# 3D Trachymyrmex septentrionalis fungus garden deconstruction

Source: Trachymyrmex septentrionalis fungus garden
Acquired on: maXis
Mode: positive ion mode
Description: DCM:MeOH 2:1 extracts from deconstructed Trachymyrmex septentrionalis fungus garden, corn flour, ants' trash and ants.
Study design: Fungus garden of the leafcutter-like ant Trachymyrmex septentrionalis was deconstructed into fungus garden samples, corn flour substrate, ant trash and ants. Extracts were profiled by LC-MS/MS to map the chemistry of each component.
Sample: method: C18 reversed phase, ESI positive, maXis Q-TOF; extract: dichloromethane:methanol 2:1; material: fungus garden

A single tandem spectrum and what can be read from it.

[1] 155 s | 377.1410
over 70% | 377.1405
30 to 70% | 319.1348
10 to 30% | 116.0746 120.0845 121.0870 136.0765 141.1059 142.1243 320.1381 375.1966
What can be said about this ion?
Small ions: 121.0870 C5H13O3+. No formula scored well. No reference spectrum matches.
